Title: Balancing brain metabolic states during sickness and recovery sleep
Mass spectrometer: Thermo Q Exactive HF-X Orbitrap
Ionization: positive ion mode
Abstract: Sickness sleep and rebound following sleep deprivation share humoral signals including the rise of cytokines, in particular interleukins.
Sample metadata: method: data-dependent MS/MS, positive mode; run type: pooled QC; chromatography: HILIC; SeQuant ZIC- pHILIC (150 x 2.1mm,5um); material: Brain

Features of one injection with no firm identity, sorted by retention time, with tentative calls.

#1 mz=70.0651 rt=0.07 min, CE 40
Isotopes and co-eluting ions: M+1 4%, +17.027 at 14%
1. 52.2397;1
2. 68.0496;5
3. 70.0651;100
The ion is C4H8N+. A better scan would help confirm this.

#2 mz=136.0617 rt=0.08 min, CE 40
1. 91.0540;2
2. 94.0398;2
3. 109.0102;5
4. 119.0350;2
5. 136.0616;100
The ion is C5H6N5+. The spectrum may be mixed.

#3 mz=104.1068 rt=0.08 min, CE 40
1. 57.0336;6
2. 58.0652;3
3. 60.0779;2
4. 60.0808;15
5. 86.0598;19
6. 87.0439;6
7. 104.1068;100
The ion is C5H14NO+. Possibly formed in the source. The spectrum may be mixed.

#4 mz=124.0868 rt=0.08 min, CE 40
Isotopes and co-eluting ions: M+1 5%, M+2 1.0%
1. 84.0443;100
Ion formula probably C6H10N3+. Much of the strong signal is not assigned to this ion.

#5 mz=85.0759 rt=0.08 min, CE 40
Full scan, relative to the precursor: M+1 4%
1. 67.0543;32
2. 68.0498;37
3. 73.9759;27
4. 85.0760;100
Likely formula C4H8N2 ([M+H]+, ion C4H9N2+).

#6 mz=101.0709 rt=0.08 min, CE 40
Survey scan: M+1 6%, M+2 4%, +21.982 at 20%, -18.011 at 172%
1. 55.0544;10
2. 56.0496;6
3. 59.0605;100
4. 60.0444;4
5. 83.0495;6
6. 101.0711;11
Likely formula C4H8N2O ([M+H]+, ion C4H9N2O+).
Peaks:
  56.0496 C3H6N+ loss of CH3NO
  59.0605 C2H7N2+ loss of C2H2O
  60.0444 C2H6NO+ loss of C2H3N
  101.0711 C4H9N2O+ precursor

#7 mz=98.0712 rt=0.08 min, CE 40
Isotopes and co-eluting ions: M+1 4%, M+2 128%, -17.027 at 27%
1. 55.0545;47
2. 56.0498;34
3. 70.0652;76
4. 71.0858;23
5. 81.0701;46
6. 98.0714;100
Likely formula C4H7N3 ([M+H]+, ion C4H8N3+).

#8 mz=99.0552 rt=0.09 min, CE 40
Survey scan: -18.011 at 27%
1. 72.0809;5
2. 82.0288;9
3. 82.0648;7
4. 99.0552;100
Likely formula C4H6N2O ([M+H]+, ion C4H7N2O+).

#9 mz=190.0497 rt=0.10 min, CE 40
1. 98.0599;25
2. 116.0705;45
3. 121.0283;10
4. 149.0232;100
Ion formula probably C10H8NO3+. The spectrum may be mixed.
Peaks:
  121.0283 C7H5O2+ loss of C3H3NO
  149.0232 C8H5O3+ loss of C2H3N

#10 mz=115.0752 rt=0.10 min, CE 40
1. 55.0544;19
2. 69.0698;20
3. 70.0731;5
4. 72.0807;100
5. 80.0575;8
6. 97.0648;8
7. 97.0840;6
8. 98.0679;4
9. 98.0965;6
Likely formula C6H10O2 ([M+H]+, ion C6H11O2+). The spectrum may be mixed.

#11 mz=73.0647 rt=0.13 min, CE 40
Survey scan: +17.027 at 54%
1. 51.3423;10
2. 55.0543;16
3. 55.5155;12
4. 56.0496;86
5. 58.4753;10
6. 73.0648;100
Likely formula C4H8O ([M+H]+, ion C4H9O+).

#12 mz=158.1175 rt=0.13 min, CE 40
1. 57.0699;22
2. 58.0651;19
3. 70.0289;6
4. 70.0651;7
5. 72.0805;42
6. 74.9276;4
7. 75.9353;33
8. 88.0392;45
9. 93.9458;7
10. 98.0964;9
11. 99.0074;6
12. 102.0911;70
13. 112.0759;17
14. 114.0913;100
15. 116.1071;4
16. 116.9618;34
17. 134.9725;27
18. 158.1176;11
Likely formula C8H15NO2 ([M+H]+, ion C8H16NO2+). The spectrum may be mixed.
Peaks:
  57.0699 C4H9+
  58.0651 C3H8N+
  70.0289 C3H4NO+ loss of C5H12O
  70.0651 C4H8N+ loss of C4H8O2
  72.0805 C4H10N+ loss of C4H6O2
  88.0392 C3H6NO2+ loss of C5H10
  98.0964 C6H12N+ loss of C2H4O2
  102.0911 C5H12NO+ loss of C3H4O
  112.0759 C6H10NO+ loss of C2H6O
  114.0913 C6H12NO+ loss of C2H4O
  116.1071 C6H14NO+ loss of C2H2O
  158.1176 C8H16NO2+ precursor

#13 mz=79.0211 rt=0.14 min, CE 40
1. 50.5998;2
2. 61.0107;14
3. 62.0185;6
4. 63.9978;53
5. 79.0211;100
Likely Dimethyl sulfoxide, C[S+](C)[O-] or a close isomer (C2H6OS, [M+H]+).
Candidates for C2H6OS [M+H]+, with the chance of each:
  Dimethyl sulfoxide, C[S+](C)[O-], p=45%
  something else, p=55%
Peaks:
  61.0107 C2H5S+ loss of H2O
  79.0211 C2H7OS+ precursor

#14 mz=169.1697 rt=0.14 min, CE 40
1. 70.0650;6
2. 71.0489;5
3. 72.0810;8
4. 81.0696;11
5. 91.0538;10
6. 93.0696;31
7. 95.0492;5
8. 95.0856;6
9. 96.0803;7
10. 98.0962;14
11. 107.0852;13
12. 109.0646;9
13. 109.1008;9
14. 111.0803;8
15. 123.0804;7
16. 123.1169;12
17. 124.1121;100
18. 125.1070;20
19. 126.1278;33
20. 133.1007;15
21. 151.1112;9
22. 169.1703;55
Likely formula C10H20N2 ([M+H]+, ion C10H21N2+). The spectrum may be mixed.
Peaks:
  70.0650 C4H8N+ loss of C6H13N
  72.0810 C4H10N+ loss of C6H11N
  81.0696 C6H9+ loss of C4H12N2
  91.0538 C7H7+ loss of C3H14N2
  95.0856 C7H11+ loss of C3H10N2
  96.0803 C6H10N+ loss of C4H11N
  98.0962 C6H12N+ loss of C4H9N
  109.1008 C8H13+ loss of C2H8N2
  123.1169 C9H15+ loss of CH6N2
  124.1121 C8H14N+ loss of C2H7N
  125.1070 C7H13N2+ loss of C3H8
  126.1278 C8H16N+ loss of C2H5N
  169.1703 C10H21N2+ precursor

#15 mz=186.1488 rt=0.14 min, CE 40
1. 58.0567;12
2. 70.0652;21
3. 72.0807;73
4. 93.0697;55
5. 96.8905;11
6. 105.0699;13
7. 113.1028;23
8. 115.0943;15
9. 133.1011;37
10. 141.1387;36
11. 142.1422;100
Ion formula probably C10H20NO2+. The spectrum may be mixed.
Peaks:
  70.0652 C4H8N+
  72.0807 C4H10N+
  93.0697 C7H9+ loss of C3H11NO2
  105.0699 C8H9+ loss of C2H11NO2
  133.1011 C10H13+ loss of 2 H2O + NH3

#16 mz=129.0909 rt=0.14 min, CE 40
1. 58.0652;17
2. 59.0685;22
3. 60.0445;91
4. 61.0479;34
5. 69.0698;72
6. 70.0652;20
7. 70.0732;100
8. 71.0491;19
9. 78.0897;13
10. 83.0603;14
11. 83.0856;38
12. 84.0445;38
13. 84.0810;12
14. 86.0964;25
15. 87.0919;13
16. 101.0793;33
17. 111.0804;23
Losses from the precursor: CH2O2 to 83.0856, C2H4O2 to 69.0698. By mass alone: 111.0804 C7H11O+, 87.0919 C4H11N2+, 84.0810 C5H10N+, 84.0445 C4H6NO+, 83.0856 C6H11+, 83.0603 C4H7N2+, 71.0491 C4H7O+, 70.0652 C4H8N+, 69.0698 C5H9+, 60.0445 C2H6NO+, 58.0652 C3H8N+. Commonly read as 84.0445 (glutamate or glutamine fragment), 70.0652 (proline immonium), though other structures fit. The spectrum may be mixed.

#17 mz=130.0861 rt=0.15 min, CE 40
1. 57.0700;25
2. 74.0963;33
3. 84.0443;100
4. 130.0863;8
Likely formula C6H11NO2 ([M+H]+, ion C6H12NO2+). The spectrum may be mixed.
Peaks:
  57.0700 C4H9+ loss of C2H3NO2
  74.0963 C4H12N+ loss of C2O2
  84.0443 C4H6NO+ loss of C2H6O
  130.0863 C6H12NO2+ precursor

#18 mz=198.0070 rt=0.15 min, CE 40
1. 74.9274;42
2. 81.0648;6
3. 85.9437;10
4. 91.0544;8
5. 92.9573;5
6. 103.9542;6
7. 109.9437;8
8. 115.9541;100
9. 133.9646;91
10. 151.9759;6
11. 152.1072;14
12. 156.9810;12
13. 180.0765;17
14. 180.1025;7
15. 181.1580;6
Likely inorganic or metal-containing ion.

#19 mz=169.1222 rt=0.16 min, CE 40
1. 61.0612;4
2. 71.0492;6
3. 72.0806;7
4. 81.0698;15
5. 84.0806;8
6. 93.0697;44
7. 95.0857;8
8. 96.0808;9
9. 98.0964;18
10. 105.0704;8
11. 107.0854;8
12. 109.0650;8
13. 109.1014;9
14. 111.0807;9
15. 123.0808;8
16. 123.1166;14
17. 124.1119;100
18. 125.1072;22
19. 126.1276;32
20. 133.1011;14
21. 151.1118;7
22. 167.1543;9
Likely formula C10H16O2 ([M+H]+, ion C10H17O2+). Much of the strong signal is not assigned to this ion. The spectrum may be mixed.

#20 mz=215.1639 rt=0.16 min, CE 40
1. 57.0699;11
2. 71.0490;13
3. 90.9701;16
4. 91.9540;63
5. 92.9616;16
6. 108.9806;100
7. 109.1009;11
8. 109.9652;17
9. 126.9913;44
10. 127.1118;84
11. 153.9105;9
Ion formula probably C12H23O3+. Much of the strong signal is not assigned to this ion. The spectrum may be mixed.

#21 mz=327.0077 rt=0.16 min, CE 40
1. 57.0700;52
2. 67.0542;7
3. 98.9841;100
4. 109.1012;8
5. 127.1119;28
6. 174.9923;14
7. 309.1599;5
Ion formula probably C9H19Cl3O4P+. The spectrum may be mixed.
Peaks:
  57.0700 C4H9+
  67.0542 C5H7+
  109.1012 C8H13+
  127.1119 C8H15O+

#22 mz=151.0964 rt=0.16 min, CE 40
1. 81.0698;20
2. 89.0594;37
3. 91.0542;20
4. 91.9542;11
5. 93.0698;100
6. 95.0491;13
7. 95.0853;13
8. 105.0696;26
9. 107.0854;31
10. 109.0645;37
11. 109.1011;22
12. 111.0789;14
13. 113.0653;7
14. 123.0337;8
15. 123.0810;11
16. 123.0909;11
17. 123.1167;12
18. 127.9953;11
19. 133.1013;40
Likely formula C6H14O4 ([M+H]+, ion C6H15O4+). Much of the strong signal is not assigned to this ion. The spectrum may be mixed.
